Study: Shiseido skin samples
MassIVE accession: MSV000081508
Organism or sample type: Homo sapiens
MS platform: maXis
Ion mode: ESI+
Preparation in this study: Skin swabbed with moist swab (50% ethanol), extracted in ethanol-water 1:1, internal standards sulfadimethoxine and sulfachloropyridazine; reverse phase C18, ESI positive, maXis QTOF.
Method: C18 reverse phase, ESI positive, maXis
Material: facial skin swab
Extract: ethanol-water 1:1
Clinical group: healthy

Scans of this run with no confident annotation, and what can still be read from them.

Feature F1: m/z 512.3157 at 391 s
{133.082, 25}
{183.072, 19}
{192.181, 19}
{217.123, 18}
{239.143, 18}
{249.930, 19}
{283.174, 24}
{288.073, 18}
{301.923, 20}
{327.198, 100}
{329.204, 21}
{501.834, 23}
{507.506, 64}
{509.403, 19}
Unassigned.

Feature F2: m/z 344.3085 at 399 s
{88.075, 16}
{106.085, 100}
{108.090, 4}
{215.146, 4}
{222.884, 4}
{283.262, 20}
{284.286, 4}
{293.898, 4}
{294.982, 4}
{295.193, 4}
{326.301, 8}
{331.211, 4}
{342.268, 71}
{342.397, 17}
Fragments with one fitting formula: 106.085 C4H12NO2+, 88.075 C4H10NO+.

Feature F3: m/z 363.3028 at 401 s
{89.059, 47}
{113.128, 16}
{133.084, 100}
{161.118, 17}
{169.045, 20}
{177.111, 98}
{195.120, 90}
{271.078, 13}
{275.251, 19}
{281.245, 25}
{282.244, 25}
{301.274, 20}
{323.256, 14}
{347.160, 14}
Fragments with one fitting formula: 89.059 C4H9O2+. Possible markers: 89.059 (polyethylene glycol unit).

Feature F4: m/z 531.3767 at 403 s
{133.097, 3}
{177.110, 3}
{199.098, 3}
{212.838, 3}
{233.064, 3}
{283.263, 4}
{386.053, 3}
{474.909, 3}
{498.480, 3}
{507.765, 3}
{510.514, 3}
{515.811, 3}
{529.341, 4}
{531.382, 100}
Best ion formula, uncertain: C34H52NaO3+. Another ion of the same compound would help confirm this.

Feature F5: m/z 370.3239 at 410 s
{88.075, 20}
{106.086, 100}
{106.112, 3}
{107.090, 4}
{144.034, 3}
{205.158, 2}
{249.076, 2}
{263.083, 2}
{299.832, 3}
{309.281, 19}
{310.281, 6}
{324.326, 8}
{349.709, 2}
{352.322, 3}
Fragments with one fitting formula: 106.086 C4H12NO2+, 88.075 C4H10NO+.

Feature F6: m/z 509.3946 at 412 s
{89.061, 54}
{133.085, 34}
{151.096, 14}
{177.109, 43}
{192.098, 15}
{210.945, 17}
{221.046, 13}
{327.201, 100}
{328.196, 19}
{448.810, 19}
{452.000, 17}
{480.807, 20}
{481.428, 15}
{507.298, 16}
Fragments with one fitting formula: 89.061 C4H9O2+. Possible markers: 89.061 (polyethylene glycol unit).

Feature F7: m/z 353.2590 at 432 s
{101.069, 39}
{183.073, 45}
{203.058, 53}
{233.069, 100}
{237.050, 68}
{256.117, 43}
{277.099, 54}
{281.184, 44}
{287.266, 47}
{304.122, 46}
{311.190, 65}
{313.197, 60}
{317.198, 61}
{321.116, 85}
Fragments with one fitting formula: 101.069 C4H9N2O+.

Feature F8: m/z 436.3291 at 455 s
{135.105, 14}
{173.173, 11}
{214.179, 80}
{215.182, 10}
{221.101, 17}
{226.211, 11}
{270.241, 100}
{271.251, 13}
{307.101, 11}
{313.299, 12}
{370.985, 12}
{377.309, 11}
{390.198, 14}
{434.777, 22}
Candidate ion formulas, none certain: C22H46NO7+ (score 0.20, explains 50%).

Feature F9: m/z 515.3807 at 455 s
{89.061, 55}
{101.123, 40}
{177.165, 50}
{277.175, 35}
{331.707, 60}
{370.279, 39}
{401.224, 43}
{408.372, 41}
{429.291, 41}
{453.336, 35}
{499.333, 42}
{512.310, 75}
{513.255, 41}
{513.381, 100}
Fragments with one fitting formula: 89.061 C4H9O2+. Possible markers: 89.061 (polyethylene glycol unit).

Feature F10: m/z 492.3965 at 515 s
{133.082, 4}
{184.885, 4}
{226.220, 6}
{228.202, 7}
{270.241, 100} (C16H32NO2+)
{270.722, 4}
{271.071, 6}
{271.246, 9}
{298.278, 6}
{469.376, 5}
{475.394, 6}
{487.353, 6}
{489.312, 5}
{490.320, 4}
Likely formula C28H55NO4 ([M+Na]+, ion C28H55NNaO4+). Class: Fatty Acyls. Another ion of the same compound would help confirm this.
